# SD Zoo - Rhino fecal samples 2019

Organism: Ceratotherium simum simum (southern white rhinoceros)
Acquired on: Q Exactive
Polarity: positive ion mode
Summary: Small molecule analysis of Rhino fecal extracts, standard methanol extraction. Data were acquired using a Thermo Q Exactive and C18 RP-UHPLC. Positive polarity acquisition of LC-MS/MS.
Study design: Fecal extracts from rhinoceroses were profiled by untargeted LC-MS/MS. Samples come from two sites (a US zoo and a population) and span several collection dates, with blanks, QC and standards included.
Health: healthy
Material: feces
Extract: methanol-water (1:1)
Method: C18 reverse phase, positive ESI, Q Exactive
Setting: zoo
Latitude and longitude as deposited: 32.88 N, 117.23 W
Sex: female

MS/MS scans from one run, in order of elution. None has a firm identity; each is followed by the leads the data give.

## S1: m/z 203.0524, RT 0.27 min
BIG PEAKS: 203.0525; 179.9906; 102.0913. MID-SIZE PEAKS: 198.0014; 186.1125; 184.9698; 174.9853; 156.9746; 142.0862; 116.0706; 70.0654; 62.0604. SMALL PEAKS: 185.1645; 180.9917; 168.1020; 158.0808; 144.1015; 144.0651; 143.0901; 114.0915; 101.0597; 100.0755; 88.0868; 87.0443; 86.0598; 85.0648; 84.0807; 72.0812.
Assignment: Low-mass fragments fit 101.0597 C5H9O2+, 87.0443 C4H7O2+.

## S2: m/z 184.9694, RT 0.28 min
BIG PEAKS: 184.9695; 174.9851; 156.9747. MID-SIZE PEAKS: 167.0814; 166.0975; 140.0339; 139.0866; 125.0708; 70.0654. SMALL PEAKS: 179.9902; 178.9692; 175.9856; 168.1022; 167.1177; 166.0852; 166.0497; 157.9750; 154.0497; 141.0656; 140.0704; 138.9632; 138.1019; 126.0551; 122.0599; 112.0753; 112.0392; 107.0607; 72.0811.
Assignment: Reads as inorganic or metal-containing ion. This scan alone may not settle the call. Confidence 0.78.

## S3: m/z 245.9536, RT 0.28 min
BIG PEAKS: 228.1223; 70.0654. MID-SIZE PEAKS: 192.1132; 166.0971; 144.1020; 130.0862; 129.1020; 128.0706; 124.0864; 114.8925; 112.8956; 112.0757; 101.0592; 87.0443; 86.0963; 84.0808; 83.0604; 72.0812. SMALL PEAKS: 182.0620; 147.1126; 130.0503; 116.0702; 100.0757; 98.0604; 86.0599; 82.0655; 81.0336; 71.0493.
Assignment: Unassigned.

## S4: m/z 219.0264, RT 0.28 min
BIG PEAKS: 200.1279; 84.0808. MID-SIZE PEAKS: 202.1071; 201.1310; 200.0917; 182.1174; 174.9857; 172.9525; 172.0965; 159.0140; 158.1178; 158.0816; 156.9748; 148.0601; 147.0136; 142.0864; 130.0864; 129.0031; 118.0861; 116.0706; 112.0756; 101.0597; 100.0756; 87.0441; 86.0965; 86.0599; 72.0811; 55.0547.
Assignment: Low-mass fragments fit 86.0599 C4H8NO+.

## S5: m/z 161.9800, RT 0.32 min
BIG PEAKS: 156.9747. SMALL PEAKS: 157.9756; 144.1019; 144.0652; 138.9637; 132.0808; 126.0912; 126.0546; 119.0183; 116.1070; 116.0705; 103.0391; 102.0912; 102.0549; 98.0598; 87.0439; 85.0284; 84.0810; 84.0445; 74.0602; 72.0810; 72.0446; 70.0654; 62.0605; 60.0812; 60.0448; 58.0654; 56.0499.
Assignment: Unassigned.

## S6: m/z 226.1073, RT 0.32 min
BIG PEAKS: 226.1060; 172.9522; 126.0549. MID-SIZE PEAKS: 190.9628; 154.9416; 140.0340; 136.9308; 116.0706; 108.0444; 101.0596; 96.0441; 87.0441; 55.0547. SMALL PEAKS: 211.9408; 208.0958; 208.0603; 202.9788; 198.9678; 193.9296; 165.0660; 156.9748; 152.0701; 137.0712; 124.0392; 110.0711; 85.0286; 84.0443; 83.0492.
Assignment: Ion formula C11H16NO4+; adduct and structure open. Confidence 0.99.
Peak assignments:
55.0547: C4H7+
83.0492: C5H7O+
84.0443: C4H6NO+
85.0286: C4H5O2+
87.0441: C4H7O2+
96.0441: C5H6NO+
101.0596: C5H9O2+
108.0444: C6H6NO+
116.0706: C5H10NO2+
124.0392: C6H6NO2+
126.0549: C6H8NO2+
140.0340: C6H6NO3+
152.0701: C8H10NO2+
226.1060: C11H16NO4+ precursor
Structure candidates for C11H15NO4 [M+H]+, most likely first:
5-(3-hydroxy-2-methyl-4-oxo-1-pyridinyl)pentanoic acid, Cc1c(O)c(=O)ccn1CCCCC(=O)O: 0.17
none of these: 0.83

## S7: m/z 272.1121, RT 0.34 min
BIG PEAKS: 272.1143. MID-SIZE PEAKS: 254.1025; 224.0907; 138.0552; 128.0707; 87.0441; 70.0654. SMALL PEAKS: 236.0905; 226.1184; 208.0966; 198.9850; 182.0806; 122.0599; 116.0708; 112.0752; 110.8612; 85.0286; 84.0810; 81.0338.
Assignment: Losses from the precursor: H2O to 254.1025, 2 H2O to 236.0905, CH2O2 + H2O to 208.0966. Ranked ion formulas (unconfirmed): C12H18NO6+, score 0.87. The first would be C12H17NO6 as [M+H]+. Assuming C12H18NO6+: fragment formulas: 254.1025 C12H16NO5+, 208.0966 C11H14NO3+, 182.0806 C9H12NO3+, 138.0552 C7H8NO2+, 128.0707 C6H10NO2+, 122.0599 C7H8NO+, 116.0708 C5H10NO2+, 112.0752 C6H10NO+, 87.0441 C4H7O2+, 85.0286 C4H5O2+, 84.0810 C5H10N+, 81.0338 C5H5O+, 70.0654 C4H8N+.

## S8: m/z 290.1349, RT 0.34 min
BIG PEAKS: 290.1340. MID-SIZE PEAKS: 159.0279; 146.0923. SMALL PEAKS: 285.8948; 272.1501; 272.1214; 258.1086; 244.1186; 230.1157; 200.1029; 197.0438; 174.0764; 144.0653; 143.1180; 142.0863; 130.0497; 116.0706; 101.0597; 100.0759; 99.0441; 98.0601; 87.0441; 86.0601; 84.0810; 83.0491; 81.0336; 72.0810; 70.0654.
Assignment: Tentative composition C11H20N3O6+. This spectrum alone may not be enough to confirm it. Confidence 0.59.
Peak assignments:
70.0654: C4H8N+
72.0810: C4H10N+
81.0336: C5H5O+
83.0491: C5H7O+
84.0810: C5H10N+
86.0601: C4H8NO+
87.0441: C4H7O2+
98.0601: C5H8NO+
99.0441: C5H7O2+
100.0759: C5H10NO+
101.0597: C5H9O2+
116.0706: C5H10NO2+
130.0497: C5H8NO3+
142.0863: C7H12NO2+
143.1180: C7H15N2O+
144.0653: C6H10NO3+
146.0923: C5H12N3O2+
159.0279: C6H7O5+
174.0764: C7H12NO4+
197.0438: C9H9O5+
200.1029: C8H14N3O3+
258.1086: C10H16N3O5+
290.1340: C11H20N3O6+ precursor

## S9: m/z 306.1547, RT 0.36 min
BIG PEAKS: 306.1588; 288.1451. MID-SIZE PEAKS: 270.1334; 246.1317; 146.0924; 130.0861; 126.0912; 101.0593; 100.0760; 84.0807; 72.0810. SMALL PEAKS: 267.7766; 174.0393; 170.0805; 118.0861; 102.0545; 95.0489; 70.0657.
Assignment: Losses from the precursor: H2O to 288.1451, 2 H2O to 270.1334, C6H12O6 to 126.0912. Ranked ion formulas (unconfirmed): C13H24NO7+, score 0.95. The first would be C13H23NO7 as [M+H]+. Assuming C13H24NO7+: assigned ions: 288.1451 C13H22NO6+, 270.1334 C13H20NO5+, 174.0393 C6H8NO5+, 170.0805 C8H12NO3+, 130.0861 C6H12NO2+, 126.0912 C7H12NO+, 118.0861 C5H12NO2+, 102.0545 C4H8NO2+, 101.0593 C5H9O2+, 100.0760 C5H10NO+, 95.0489 C6H7O+, 84.0807 C5H10N+, 72.0810 C4H10N+, 70.0657 C4H8N+.

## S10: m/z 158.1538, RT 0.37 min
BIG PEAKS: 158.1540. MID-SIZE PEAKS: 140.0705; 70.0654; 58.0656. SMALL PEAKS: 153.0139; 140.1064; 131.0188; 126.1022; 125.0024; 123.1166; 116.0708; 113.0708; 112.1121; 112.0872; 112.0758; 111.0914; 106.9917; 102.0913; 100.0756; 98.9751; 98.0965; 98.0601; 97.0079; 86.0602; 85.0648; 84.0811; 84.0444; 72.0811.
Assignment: Tentatively 2,2,6,6-Tetramethyl-4-piperidinol, CC1(C)CC(O)CC(C)(C)N1 (C9H19NO, [M+H]+). Confidence 0.63.
Peak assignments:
58.0656: C3H8N+
70.0654: C4H8N+
72.0811: C4H10N+
84.0811: C5H10N+
85.0648: C5H9O+
86.0602: C4H8NO+
98.0965: C6H12N+
100.0756: C5H10NO+
102.0913: C5H12NO+
112.1121: C7H14N+
123.1166: C9H15+
158.1540: C9H20NO+ precursor
Structure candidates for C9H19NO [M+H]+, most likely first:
2,2,6,6-Tetramethyl-4-piperidinol, CC1(C)CC(O)CC(C)(C)N1: 0.63
none of these: 0.37

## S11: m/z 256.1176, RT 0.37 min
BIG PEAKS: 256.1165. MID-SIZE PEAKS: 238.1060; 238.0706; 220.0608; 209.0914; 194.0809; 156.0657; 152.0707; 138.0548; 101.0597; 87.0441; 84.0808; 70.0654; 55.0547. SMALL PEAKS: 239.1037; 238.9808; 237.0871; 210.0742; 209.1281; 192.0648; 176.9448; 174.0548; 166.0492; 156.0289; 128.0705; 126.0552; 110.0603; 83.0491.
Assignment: Tentative composition C12H18NO5+. Confidence 0.78.
Peak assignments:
55.0547: C4H7+
70.0654: C4H8N+
83.0491: C5H7O+
84.0808: C5H10N+
87.0441: C4H7O2+
101.0597: C5H9O2+
110.0603: C6H8NO+
126.0552: C6H8NO2+
128.0705: C6H10NO2+
138.0548: C7H8NO2+
152.0707: C8H10NO2+
156.0289: C6H6NO4+
156.0657: C7H10NO3+
166.0492: C8H8NO3+
174.0548: C10H8NO2+
192.0648: C10H10NO3+
194.0809: C10H12NO3+
256.1165: C12H18NO5+ precursor

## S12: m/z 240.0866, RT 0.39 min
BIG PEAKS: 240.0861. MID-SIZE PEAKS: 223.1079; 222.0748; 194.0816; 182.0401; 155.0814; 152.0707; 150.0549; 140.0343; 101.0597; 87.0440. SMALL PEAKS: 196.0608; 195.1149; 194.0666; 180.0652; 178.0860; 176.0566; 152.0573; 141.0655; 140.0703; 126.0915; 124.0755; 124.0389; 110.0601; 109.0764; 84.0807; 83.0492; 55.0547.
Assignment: Ion C11H14NO5+, likely [M+H]+ of C11H13NO5; structure open. Confidence 0.80.
Peak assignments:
55.0547: C4H7+
83.0492: C5H7O+
84.0807: C5H10N+
87.0440: C4H7O2+
101.0597: C5H9O2+
110.0601: C6H8NO+
124.0389: C6H6NO2+
124.0755: C7H10NO+
126.0915: C7H12NO+
140.0343: C6H6NO3+
140.0703: C7H10NO2+
150.0549: C8H8NO2+
152.0707: C8H10NO2+
178.0860: C10H12NO2+
180.0652: C9H10NO3+
194.0816: C10H12NO3+
196.0608: C9H10NO4+
240.0861: C11H14NO5+ precursor

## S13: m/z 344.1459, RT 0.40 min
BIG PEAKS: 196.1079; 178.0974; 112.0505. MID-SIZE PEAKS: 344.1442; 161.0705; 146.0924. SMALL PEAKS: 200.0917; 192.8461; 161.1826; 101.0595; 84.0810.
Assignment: Ranked ion formulas (unconfirmed): C15H26N3O2S2+, score 0.51; C14H22N3O7+, score 0.09. The first would be C15H25N3O2S2 as [M+H]+. Assuming C15H26N3O2S2+: fragments: 196.1079 C9H14N3O2+, 178.0974 C9H12N3O+, 161.0705 C9H9N2O+, 146.0924 C5H12N3O2+, 112.0505 C4H6N3O+, 101.0595 C5H9O2+, 84.0810 C5H10N+.

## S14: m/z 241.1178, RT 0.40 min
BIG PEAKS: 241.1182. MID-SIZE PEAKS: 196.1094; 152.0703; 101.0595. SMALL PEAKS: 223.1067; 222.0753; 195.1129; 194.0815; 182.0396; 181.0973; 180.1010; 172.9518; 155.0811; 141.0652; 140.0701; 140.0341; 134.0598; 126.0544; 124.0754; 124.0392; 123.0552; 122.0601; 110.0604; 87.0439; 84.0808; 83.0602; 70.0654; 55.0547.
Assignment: Ion formula C11H17N2O4+; adduct and structure open. Confidence 0.91.
Peak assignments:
55.0547: C4H7+
70.0654: C4H8N+
83.0602: C4H7N2+
84.0808: C5H10N+
87.0439: C4H7O2+
101.0595: C5H9O2+
110.0604: C6H8NO+
122.0601: C7H8NO+
123.0552: C6H7N2O+
124.0392: C6H6NO2+
124.0754: C7H10NO+
126.0544: C6H8NO2+
134.0598: C8H8NO+
140.0341: C6H6NO3+
140.0701: C7H10NO2+
141.0652: C6H9N2O2+
152.0703: C8H10NO2+
155.0811: C7H11N2O2+
180.1010: C10H14NO2+
181.0973: C9H13N2O2+
194.0815: C10H12NO3+
195.1129: C10H15N2O2+
223.1067: C11H15N2O3+
241.1182: C11H17N2O4+ precursor

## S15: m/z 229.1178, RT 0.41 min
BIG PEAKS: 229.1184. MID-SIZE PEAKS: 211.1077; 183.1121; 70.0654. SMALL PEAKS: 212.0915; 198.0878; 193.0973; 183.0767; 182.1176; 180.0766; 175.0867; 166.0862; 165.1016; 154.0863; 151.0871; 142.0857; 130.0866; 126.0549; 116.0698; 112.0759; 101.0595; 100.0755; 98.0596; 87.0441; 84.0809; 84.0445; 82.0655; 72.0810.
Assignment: Tentative composition C10H17N2O4+. Confidence 0.79.
Peak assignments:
70.0654: C4H8N+
72.0810: C4H10N+
82.0655: C5H8N+
84.0445: C4H6NO+
84.0809: C5H10N+
87.0441: C4H7O2+
98.0596: C5H8NO+
100.0755: C5H10NO+
101.0595: C5H9O2+
112.0759: C6H10NO+
116.0698: C5H10NO2+
126.0549: C6H8NO2+
130.0866: C6H12NO2+
142.0857: C7H12NO2+
151.0871: C8H11N2O+
154.0863: C8H12NO2+
165.1016: C9H13N2O+
166.0862: C9H12NO2+
175.0867: C10H11N2O+
183.0767: C8H11N2O3+
183.1121: C9H15N2O2+
193.0973: C10H13N2O2+
211.1077: C10H15N2O3+
212.0915: C10H14NO4+
229.1184: C10H17N2O4+ precursor

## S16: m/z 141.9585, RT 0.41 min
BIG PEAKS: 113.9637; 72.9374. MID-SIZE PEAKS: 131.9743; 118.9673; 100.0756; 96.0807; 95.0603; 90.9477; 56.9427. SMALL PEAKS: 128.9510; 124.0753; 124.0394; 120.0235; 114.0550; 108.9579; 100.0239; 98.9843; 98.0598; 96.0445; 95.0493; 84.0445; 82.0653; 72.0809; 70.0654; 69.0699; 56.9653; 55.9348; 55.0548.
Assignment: Reads as inorganic or metal-containing ion. Confidence 0.80.

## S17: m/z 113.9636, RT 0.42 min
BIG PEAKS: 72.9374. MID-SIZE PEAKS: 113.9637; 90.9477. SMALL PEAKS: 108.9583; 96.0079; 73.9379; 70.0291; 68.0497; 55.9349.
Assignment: Probably not a sample metabolite as such: iron adduct ion, FeC2H4NO+. Confidence 0.97.

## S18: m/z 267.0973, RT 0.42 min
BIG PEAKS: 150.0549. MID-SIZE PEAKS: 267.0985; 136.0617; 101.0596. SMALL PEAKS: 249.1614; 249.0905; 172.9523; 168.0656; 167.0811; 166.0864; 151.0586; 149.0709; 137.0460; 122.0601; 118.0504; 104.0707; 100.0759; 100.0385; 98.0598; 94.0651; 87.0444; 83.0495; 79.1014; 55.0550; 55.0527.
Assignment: Low-mass fragments fit 167.0811 C8H11N2O2+, 136.0617 C5H6N5+, 101.0596 C5H9O2+. Often a marker: 136.0617 (protonated adenine); isomers are possible.

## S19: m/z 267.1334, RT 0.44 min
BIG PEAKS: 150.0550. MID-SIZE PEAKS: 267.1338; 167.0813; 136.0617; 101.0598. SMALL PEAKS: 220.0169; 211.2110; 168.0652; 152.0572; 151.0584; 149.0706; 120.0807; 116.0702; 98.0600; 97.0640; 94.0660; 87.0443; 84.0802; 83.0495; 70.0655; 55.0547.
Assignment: Tentative composition C13H19N2O4+. Another ion of the same compound would help confirm this. Confidence 0.58.
Peak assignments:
55.0547: C4H7+
87.0443: C4H7O2+
98.0600: C5H8NO+
101.0598: C5H9O2+
116.0702: C5H10NO2+
120.0807: C8H10N+
149.0706: C8H9N2O+
150.0550: C8H8NO2+
167.0813: C8H11N2O2+
168.0652: C8H10NO3+
267.1338: C13H19N2O4+ precursor
